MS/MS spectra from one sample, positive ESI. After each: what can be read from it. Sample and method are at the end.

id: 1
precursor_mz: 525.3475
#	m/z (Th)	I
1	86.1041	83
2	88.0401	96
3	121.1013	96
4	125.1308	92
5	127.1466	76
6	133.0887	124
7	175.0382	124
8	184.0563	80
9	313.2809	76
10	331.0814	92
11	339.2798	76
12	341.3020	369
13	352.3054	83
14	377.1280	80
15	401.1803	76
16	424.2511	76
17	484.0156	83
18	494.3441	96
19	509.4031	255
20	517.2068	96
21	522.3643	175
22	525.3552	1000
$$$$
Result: Fragments with one fitting formula: 121.1013 C9H13+, 88.0401 C3H6NO2+. Observed at 6.6 min.

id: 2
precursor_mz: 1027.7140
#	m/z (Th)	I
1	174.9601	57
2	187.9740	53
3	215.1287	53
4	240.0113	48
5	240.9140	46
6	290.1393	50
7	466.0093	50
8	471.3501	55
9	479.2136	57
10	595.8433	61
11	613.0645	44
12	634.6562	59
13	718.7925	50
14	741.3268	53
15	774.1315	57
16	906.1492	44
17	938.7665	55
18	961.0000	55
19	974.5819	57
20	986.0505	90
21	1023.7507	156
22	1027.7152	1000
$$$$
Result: Ion formula probably C51H104NaO18+. Another ion of the same compound would help confirm this. Observed at 6.7 min.

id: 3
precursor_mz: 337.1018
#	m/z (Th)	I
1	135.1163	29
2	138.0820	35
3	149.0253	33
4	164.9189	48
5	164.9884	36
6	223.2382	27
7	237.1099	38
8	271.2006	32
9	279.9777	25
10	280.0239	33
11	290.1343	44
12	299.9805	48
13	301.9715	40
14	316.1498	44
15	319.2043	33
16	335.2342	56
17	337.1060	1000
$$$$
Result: Ion formula probably C18H18NaO5+. Another ion of the same compound would help confirm this. Observed at 6.7 min.

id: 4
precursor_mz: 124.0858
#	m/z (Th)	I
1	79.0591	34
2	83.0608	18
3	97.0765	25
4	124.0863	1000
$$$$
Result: Ion formula probably C6H10N3+. Estimated probability 0.67. Observed at 6.7 min.
Annotated peaks: 83.0608: C4H7N2+ (loss of C2H3N); 97.0765: C5H9N2+ (loss of HCN); 124.0863: precursor

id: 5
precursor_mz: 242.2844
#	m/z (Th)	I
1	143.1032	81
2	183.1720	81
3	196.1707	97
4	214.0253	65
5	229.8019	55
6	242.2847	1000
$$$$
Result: Ion formula C16H36N+; adduct and structure open. Observed at 6.7 min.

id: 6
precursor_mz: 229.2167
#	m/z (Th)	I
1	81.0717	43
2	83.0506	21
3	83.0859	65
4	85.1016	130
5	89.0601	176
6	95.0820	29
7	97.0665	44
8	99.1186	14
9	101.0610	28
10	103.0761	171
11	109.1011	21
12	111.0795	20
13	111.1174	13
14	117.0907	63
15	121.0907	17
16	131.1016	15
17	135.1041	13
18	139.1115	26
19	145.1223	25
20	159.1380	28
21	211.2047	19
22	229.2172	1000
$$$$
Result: Likely formula C14H28O2 ([M+H]+, ion C14H29O2+). Estimated probability 0.97. Observed at 6.8 min.
Annotated peaks: 83.0859: C6H11+ (loss of C8H18O2); 85.1016: C6H13+ (loss of C8H16O2); 101.0610: C5H9O2+ (loss of C9H20); 103.0761: C5H11O2+ (loss of C9H18); 109.1011: C8H13+ (loss of C6H16O2); 111.0795: C7H11O+ (loss of C7H18O); 111.1174: C8H15+ (loss of C6H14O2); 117.0907: C6H13O2+ (loss of C8H16); 145.1223: C8H17O2+ (loss of C6H12); 159.1380: C9H19O2+ (loss of C5H10); 211.2047: C14H27O+ (loss of H2O); 229.2172: precursor

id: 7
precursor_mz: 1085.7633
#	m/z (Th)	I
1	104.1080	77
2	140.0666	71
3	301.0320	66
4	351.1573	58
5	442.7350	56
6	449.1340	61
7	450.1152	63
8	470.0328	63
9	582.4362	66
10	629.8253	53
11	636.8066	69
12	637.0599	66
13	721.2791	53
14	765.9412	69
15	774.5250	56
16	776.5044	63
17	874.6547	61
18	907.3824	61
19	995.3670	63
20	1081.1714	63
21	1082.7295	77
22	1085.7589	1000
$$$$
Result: Ion formula probably C54H110NaO19+. Another ion of the same compound would help confirm this. Observed at 6.9 min.

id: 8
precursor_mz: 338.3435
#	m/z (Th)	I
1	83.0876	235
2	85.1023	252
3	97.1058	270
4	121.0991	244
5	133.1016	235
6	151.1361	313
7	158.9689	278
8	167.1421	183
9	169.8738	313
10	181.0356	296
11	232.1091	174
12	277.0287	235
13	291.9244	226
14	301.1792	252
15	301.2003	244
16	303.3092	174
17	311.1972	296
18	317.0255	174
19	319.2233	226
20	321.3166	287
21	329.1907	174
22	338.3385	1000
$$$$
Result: Ion formula probably C22H44NO+. This scan alone may not settle the call. Observed at 7.0 min.

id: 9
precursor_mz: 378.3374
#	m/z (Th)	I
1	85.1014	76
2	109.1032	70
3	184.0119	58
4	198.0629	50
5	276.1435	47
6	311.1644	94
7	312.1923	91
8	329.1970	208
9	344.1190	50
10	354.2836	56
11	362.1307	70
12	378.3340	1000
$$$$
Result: Ion formula C22H45NNaO2+; adduct and structure open. Another ion of the same compound would help confirm this. Observed at 7.0 min.

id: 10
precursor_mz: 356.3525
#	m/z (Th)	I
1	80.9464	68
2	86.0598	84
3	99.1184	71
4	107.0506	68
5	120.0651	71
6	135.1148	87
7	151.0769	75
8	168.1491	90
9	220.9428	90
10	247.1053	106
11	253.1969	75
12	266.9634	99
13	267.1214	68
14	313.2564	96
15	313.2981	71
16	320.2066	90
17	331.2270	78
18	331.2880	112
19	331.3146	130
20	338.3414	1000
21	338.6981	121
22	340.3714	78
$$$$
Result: Likely formula C22H45NO2 ([M+H]+, ion C22H46NO2+). Estimated probability 0.90. Observed at 7.0 min.
Annotated peaks: 86.0598: C4H8NO+; 338.3414: C22H44NO+ (loss of H2O)

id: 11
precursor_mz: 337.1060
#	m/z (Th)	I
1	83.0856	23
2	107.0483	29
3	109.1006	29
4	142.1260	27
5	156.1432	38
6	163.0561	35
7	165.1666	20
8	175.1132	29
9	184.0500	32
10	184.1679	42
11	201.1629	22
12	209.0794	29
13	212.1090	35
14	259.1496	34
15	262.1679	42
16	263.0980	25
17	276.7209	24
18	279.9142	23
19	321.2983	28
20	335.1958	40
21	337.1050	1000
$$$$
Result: Ion formula probably C18H18NaO5+. This scan alone may not settle the call. Observed at 7.0 min.

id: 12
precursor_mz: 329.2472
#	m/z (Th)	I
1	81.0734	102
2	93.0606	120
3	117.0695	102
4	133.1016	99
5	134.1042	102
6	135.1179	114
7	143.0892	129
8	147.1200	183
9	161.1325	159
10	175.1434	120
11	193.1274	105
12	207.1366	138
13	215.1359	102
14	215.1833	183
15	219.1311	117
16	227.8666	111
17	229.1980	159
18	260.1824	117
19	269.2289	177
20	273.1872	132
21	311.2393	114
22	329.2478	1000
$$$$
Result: Ion formula C22H33O2+; adduct and structure open. Observed at 7.0 min.

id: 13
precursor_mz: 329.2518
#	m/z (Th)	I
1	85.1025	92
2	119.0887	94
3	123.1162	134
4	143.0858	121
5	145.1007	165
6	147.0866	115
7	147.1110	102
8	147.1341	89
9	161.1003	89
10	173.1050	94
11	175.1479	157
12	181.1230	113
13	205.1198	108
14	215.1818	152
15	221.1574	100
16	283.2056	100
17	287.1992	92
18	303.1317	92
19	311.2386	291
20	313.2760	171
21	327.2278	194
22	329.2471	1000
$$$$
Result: Fragments with one fitting formula: 85.1025 C6H13+. Observed at 7.0 min.

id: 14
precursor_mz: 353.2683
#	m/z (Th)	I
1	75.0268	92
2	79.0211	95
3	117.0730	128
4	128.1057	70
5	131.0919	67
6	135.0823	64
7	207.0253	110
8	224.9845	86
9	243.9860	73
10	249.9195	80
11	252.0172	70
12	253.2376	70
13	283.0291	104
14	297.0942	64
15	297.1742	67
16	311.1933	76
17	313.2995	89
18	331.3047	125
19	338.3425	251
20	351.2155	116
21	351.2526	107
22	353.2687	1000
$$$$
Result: Ion formula probably C21H37O4+. This scan alone may not settle the call. Observed at 7.1 min.

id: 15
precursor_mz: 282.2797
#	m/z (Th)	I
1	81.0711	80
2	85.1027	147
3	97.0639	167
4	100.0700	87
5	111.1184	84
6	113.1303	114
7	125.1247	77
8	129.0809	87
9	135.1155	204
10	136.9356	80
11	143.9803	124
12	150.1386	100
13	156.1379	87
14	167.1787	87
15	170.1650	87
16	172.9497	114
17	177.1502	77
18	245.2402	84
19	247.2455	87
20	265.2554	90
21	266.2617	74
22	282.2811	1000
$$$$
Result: Ion formula C18H36NO+; adduct and structure open. This scan alone may not settle the call. Observed at 7.1 min.

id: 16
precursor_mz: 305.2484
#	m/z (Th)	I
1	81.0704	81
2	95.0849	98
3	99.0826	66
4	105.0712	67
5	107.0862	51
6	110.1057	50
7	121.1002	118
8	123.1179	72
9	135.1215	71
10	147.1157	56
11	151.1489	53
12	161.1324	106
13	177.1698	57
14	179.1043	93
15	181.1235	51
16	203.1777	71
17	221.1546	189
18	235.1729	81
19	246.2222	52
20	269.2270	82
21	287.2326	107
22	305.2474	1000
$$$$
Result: Ion formula C20H33O2+; adduct and structure open. Observed at 7.1 min.

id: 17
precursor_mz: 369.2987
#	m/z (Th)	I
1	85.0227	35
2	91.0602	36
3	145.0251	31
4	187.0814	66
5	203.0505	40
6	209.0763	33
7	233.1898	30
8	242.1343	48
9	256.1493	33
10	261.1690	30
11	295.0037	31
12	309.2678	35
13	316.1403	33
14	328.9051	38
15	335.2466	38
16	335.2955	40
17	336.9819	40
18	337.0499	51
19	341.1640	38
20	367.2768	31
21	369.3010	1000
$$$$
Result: Ion formula probably C22H41O4+. This scan alone may not settle the call. Observed at 7.1 min.

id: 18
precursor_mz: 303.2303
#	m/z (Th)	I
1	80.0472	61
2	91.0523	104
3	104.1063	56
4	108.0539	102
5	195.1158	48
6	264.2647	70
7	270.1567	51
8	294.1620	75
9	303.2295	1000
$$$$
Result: Ion formula probably C20H31O2+. This scan alone may not settle the call. Observed at 7.2 min.

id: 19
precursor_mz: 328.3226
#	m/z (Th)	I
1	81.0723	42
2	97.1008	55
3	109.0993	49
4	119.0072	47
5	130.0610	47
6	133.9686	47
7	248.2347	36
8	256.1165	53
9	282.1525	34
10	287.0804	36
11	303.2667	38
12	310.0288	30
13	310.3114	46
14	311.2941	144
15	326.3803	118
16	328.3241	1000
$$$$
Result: [M+H]+ of C20H41NO2; probably NAE 18:0, CCCCCCCCCCCCCCCCCC(=O)NCCO or a near isomer. Observed at 7.3 min.

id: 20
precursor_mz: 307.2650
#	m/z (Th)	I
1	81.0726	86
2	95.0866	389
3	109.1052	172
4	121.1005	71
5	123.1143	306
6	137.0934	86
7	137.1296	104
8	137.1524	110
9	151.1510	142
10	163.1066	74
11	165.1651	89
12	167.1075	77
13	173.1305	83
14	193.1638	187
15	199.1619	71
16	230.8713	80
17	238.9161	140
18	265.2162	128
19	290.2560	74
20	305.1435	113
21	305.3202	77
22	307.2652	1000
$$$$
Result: Tentatively the lipid FA 20:3 (C20H34O2, [M+H]+). Observed at 7.4 min.

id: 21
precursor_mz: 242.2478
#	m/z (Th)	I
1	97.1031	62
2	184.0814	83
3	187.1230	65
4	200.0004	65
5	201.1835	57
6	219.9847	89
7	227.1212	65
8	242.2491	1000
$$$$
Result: Ion formula probably C15H32NO+. This scan alone may not settle the call. Observed at 7.4 min.

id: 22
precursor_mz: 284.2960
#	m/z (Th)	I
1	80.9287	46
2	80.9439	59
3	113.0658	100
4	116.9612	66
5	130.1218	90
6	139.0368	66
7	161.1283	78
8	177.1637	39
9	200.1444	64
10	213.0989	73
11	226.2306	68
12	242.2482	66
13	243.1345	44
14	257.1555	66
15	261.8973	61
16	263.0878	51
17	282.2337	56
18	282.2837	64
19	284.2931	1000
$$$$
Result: Ion formula probably C18H38NO+. This scan alone may not settle the call. Observed at 7.4 min.

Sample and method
Species: Homo sapiens
Instrument: impact
Study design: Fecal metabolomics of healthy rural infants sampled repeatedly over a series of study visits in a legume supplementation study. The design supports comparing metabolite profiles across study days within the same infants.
Run details: material: feces; extract: ethanol-water (9:1); method: C18 reverse phase, ESI positive, Maxis Impact HD; time: day 0; clinical group: healthy
Data set: Malawi Legume Study
Repository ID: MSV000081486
